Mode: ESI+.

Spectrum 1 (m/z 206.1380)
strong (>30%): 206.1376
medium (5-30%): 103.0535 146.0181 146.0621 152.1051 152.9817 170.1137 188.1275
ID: Ion C9H20NO4+, likely [M+H]+ of C9H19NO4; structure open. Observed at 1.3 min.

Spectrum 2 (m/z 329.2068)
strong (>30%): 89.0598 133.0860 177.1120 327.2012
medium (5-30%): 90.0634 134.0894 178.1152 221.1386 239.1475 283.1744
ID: By mass alone: 89.0598 C4H9O2+. Observed at 2.4 min.

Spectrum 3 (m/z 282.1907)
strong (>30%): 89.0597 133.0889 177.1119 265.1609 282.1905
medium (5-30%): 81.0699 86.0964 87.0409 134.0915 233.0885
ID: Ion formula probably C12H28NO6+. Confidence 0.63. Observed at 2.5 min.
Fragment ions: 81.0699 = C6H9+ | 89.0597 = C4H9O2+ | 282.1905 = C12H28NO6+ precursor

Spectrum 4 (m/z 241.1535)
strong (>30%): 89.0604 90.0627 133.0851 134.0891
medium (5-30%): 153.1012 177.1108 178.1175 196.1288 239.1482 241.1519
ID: Ion C12H21N2O3+, likely [M+H]+ of C12H20N2O3; structure open. A better scan would help confirm this. Confidence 0.71. Observed at 2.1 min.
Fragment ions: 153.1012 = C8H13N2O+ (loss of C4H8O2)

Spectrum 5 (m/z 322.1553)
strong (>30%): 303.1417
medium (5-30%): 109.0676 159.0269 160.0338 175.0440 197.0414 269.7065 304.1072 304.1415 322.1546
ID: Ion formula probably C19H20N3O2+. A better scan would help confirm this. Observed at 2.1 min.

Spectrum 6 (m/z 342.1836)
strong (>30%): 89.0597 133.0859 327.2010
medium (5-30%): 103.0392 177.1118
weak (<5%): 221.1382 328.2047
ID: Reads as magnesium adduct ion (MgC18H28N3S+). Confidence 0.64. Observed at 2.5 min.

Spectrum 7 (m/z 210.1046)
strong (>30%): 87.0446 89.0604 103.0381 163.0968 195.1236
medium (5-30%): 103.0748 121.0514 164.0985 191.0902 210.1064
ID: Unknown. Observed at 1.4 min.

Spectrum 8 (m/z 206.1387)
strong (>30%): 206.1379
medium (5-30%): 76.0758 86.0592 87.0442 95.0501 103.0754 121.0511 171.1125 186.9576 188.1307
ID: [M+H]+ of C9H19NO4; best candidate, uncertain: Dexpanthenol, CC(C)(CO)C(O)C(=O)NCCCO. Observed at 1.4 min.

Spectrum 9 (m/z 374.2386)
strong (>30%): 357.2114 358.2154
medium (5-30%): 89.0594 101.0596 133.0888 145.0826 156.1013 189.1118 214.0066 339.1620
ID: Losses from the precursor: NH3 to 357.2114. By mass alone: 89.0594 C4H9O2+. Observed at 2.4 min.

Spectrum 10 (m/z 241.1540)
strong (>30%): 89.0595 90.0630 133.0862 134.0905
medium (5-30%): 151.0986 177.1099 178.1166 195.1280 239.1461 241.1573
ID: Ion formula probably C12H21N2O3+. A better scan would help confirm this. Observed at 2.1 min.

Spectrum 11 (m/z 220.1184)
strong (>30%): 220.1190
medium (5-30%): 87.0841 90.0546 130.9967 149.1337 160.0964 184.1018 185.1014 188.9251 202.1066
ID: Tentatively pantothenic acid, CC(C)(CO)C(O)C(=O)NCCC(=O)O or a related isomer (C9H17NO5, [M+H]+). Observed at 1.2 min.

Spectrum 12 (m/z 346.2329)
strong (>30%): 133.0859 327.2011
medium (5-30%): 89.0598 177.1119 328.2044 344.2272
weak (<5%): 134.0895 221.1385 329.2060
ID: By mass alone: 89.0598 C4H9O2+. Observed at 2.4 min.

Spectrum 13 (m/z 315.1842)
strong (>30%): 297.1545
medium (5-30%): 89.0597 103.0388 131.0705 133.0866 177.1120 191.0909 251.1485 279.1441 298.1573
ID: Reads as magnesium adduct ion (MgC15H31O3S+). Confidence 0.50. Observed at 2.3 min.

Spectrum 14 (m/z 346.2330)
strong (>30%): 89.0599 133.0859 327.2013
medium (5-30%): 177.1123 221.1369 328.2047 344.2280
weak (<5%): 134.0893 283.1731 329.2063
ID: By mass alone: 89.0599 C4H9O2+. Observed at 2.5 min.

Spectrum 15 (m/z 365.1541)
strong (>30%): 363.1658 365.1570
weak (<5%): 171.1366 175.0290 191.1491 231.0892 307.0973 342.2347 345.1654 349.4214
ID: Unknown. Observed at 2.4 min.

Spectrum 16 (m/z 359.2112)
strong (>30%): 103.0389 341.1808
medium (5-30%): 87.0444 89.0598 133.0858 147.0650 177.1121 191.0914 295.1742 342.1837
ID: Reads as magnesium adduct ion (MgC17H35O4S+). Confidence 0.81. Observed at 2.5 min.

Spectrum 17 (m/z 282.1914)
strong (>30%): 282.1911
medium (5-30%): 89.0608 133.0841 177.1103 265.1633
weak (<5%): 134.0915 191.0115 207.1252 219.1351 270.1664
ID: The ion is C12H28NO6+. A better scan would help confirm this. Observed at 2.5 min.

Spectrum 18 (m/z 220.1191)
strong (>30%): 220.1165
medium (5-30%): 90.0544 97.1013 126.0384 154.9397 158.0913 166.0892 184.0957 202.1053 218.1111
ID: The ion is C9H18NO5+. A better scan would help confirm this. Observed at 1.3 min.

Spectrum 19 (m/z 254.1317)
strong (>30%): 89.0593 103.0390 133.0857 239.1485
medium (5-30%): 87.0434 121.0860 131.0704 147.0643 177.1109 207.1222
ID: No confident match or formula. Observed at 2.1 min.

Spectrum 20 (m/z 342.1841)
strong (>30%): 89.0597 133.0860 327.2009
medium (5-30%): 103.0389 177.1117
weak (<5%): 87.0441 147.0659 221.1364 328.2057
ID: Reads as magnesium adduct ion (MgC18H28N3S+). Confidence 0.64. Observed at 2.5 min.

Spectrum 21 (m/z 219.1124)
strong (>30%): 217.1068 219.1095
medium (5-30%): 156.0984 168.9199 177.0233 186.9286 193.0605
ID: The ion is C12H15N2O2+. A better scan would help confirm this. Observed at 1.5 min.

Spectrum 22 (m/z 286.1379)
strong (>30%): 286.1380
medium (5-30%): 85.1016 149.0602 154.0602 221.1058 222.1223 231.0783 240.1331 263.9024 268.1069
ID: Ion formula probably C12H20N3O5+. A better scan would help confirm this. Observed at 2.1 min.

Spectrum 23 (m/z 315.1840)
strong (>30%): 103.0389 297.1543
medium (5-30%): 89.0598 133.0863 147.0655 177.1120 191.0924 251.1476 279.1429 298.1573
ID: Reads as magnesium adduct ion (MgC15H31O3S+). Confidence 0.50. Observed at 2.3 min.

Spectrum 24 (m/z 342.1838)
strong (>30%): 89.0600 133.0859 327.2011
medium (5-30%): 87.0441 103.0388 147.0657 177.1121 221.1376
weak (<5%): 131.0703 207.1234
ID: Reads as magnesium adduct ion (MgC18H28N3S+). Confidence 0.64. Observed at 2.5 min.

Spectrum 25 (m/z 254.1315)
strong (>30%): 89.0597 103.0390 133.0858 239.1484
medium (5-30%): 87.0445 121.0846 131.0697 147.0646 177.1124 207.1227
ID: Not annotated. Observed at 2.1 min.

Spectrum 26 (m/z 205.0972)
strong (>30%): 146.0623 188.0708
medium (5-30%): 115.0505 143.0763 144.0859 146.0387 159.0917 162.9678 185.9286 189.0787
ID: [M+H]+ of C11H12N2O2; best candidate, uncertain: Tryptophan, NC(Cc1c[nH]c2ccccc12)C(=O)O. Class: Indoles and derivatives. A better scan would help confirm this. Confidence 0.70. Observed at 1.8 min.
Ranked candidates for C11H12N2O2 [M+H]+: Tryptophan, NC(Cc1c[nH]c2ccccc12)C(=O)O, p=70% | 2-(1H-indol-3-ylmethylamino)acetic acid, O=C(O)CNCc1c[nH]c2ccccc12, p=4% | something else, p=26%
Fragment ions: 115.0505 = C4H7N2O2+ (loss of C7H6) | 159.0917 = C10H11N2+ (loss of CH2O2) | 188.0708 = C11H10NO2+ (loss of NH3) | 189.0787 = C11H11NO2+•

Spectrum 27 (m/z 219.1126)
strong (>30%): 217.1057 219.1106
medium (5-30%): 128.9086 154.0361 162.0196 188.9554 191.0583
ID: The ion is C12H15N2O2+. A better scan would help confirm this. Observed at 1.5 min.

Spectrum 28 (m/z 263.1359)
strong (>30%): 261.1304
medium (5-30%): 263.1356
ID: Ion formula probably C12H20N2NaO3+. This ion alone may not settle the call. Observed at 2.1 min.

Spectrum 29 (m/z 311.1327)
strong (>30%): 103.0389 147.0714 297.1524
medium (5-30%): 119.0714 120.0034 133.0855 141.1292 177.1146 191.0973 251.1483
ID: Ion formula probably C12H23O9+. A better scan would help confirm this. Observed at 2.4 min.

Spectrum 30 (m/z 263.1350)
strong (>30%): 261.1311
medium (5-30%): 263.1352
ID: Ion formula probably C12H20N2NaO3+. This ion alone may not settle the call. Observed at 2.1 min.

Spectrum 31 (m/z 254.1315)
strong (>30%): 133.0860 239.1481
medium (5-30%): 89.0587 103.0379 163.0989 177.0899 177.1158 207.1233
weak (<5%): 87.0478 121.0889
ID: No confident match or formula. Observed at 2.0 min.

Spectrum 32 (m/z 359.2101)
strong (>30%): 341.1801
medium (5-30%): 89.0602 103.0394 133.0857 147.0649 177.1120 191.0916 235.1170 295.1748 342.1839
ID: Reads as magnesium adduct ion (MgC17H35O4S+). Confidence 0.81. Observed at 2.5 min.

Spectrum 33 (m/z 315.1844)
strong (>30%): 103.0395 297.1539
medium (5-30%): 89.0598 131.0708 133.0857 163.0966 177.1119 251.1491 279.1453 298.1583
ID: Reads as magnesium adduct ion (MgC15H31O3S+). Confidence 0.50. Observed at 2.3 min.

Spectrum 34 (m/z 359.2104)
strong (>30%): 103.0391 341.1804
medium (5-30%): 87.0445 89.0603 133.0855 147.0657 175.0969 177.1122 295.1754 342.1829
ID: Reads as magnesium adduct ion (MgC17H35O4S+). Confidence 0.81. Observed at 2.5 min.

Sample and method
Sample origin: Homo sapiens
Instrument: maXis impact HD
Method: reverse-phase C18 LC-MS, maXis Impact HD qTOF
Material: stool (fecal swab)
Extract: 90% ethanol-water
Dataset: American Gut Phase 1 - Metabolomics
Accession: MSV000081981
